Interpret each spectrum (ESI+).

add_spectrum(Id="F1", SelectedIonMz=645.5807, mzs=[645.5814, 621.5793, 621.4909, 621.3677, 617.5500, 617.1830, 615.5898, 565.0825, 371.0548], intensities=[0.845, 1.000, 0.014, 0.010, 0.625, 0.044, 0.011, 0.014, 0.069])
Losses from the precursor: C2H4 to 617.5500. Formula candidates: C42H77O4+, score 0.76. If right, neutral C42H76O4, [M+H]+. Eluted at 10.9 min.

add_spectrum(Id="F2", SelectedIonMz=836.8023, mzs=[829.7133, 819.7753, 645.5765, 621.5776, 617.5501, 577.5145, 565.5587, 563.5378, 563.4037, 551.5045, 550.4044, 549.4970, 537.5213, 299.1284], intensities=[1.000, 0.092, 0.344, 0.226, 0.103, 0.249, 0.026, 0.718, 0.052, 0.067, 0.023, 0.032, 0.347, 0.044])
The ion is C53H106NO5+. Eluted at 10.9 min.

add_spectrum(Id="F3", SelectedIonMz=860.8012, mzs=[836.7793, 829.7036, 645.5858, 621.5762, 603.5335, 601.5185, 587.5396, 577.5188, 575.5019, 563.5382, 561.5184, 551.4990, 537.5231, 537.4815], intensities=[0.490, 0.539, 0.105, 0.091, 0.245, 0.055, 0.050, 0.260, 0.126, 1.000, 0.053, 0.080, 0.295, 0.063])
Best ion formula, uncertain: C55H106NO5+. Eluted at 10.9 min.
Assigned peaks: m/z 645.5858 C42H77O4+ | m/z 603.5335 C39H71O4+ | m/z 587.5396 C39H71O3+ | m/z 577.5188 C37H69O4+ | m/z 575.5019 C37H67O4+ | m/z 563.5382 C37H71O3+ | m/z 537.5231 C35H69O3+

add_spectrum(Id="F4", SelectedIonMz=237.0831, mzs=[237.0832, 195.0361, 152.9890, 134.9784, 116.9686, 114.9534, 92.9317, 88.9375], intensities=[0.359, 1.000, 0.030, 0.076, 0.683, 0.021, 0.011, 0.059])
Likely calcium adduct ion: CaC8H21O3S+. Estimated probability 0.93. Eluted at 10.9 min.

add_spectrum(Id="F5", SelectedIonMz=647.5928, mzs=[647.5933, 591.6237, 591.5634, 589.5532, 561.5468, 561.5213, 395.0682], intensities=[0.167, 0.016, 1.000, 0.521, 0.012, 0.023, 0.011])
Reads as inorganic or metal-containing ion. Estimated probability 0.65. Eluted at 11.0 min.

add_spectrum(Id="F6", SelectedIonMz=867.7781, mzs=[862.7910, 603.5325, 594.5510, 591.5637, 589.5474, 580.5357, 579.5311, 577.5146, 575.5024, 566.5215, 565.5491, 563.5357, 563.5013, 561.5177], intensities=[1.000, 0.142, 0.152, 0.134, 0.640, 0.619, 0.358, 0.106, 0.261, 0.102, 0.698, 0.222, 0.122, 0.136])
Best ion formula, uncertain: C55H104NaO5+. This ion alone may not settle the call. Eluted at 11.0 min.

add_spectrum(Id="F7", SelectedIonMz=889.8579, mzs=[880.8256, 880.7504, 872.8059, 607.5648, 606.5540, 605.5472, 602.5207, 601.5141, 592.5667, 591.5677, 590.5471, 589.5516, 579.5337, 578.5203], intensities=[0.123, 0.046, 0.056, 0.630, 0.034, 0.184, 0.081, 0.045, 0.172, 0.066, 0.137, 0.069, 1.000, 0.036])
Best ion formula, uncertain: C58H113O5+. Eluted at 11.0 min.
Assigned peaks: m/z 607.5648 C39H75O4+ | m/z 579.5337 C37H71O4+

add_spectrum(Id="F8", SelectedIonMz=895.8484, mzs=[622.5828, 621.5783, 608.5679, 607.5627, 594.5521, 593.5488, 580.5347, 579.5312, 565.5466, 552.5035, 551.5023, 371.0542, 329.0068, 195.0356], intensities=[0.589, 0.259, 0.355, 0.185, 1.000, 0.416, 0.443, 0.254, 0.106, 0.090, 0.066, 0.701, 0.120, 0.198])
Best ion formula, uncertain: C56H112NO6+. The selected precursor is its M+1 isotope peak. Eluted at 11.1 min.

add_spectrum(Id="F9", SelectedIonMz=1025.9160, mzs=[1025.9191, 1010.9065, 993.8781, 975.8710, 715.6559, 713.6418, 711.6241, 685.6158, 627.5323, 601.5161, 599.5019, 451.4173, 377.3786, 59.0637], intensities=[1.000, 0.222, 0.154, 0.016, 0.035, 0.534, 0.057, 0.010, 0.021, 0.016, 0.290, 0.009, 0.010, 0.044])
Best ion formula, uncertain: C65H121N2O6+. This ion alone may not settle the call. Estimated probability 0.61. Eluted at 11.1 min.
Assigned peaks: m/z 1025.9191 C65H121N2O6+ precursor | m/z 993.8781 C64H115NO6+• | m/z 715.6559 C42H87N2O6+ | m/z 711.6241 C42H83N2O6+

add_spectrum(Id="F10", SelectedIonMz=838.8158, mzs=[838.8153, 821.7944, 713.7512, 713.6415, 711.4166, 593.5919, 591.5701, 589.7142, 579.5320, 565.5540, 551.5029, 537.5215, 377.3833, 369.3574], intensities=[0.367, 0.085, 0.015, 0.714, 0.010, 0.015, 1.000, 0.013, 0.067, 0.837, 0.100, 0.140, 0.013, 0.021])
The ion is C53H108NO5+. A better scan would help confirm this. Much of the strong signal is not assigned to this ion. Eluted at 11.1 min.

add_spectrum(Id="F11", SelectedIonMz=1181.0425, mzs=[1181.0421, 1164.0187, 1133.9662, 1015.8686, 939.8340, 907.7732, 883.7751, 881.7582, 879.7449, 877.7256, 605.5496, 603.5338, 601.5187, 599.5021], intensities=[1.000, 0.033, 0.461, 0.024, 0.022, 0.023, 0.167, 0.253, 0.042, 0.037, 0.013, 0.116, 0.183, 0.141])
Best ion formula, uncertain: C75H138NO8+. Eluted at 11.1 min.

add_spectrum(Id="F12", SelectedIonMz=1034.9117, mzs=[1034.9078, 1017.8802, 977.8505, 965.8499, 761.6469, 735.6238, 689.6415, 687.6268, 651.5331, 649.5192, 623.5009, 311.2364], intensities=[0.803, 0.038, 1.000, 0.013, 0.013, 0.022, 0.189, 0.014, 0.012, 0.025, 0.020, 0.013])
Best ion formula, uncertain: C67H120NO6+. Eluted at 11.2 min.
Assigned peaks: m/z 1034.9078 C67H120NO6+ precursor | m/z 977.8505 C64H113O6+ | m/z 689.6415 C45H85O4+

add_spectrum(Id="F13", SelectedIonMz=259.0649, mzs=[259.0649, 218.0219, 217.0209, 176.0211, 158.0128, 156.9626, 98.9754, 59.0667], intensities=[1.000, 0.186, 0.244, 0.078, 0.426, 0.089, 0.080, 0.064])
Likely iron adduct ion: FeC13H17NO+. Estimated probability 0.67. Eluted at 11.3 min.

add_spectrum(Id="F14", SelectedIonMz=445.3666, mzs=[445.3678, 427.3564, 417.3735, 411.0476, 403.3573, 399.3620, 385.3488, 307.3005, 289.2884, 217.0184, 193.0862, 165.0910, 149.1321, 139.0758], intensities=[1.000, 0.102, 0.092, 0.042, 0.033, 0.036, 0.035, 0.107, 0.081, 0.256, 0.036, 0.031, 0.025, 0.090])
Best ion formula, uncertain: C29H49O3+. Estimated probability 0.54. Eluted at 11.3 min.
Assigned peaks: m/z 445.3678 C29H49O3+ precursor | m/z 427.3564 C29H47O2+ | m/z 417.3735 C28H49O2+ | m/z 403.3573 C27H47O2+ | m/z 399.3620 C28H47O+ | m/z 385.3488 C27H45O+ | m/z 307.3005 C21H39O+ | m/z 289.2884 C21H37+ | m/z 193.0862 C11H13O3+ | m/z 165.0910 C10H13O2+ | m/z 149.1321 C11H17+ | m/z 139.0758 C8H11O2+

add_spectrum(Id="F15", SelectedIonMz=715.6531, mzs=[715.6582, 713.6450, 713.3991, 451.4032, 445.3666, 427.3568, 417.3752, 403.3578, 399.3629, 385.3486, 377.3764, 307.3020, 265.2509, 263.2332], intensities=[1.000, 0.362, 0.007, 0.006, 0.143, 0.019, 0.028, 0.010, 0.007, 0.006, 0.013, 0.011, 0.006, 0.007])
Formula candidates: C42H87N2O6+, score 0.41. Eluted at 11.3 min.

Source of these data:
Source: Rattus norvegicus
Preparation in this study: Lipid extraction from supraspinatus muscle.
Sample: health: rotator cuff tear; time: 60 days after surgery; setting: right shoulder; material: supraspinatus muscle
Project: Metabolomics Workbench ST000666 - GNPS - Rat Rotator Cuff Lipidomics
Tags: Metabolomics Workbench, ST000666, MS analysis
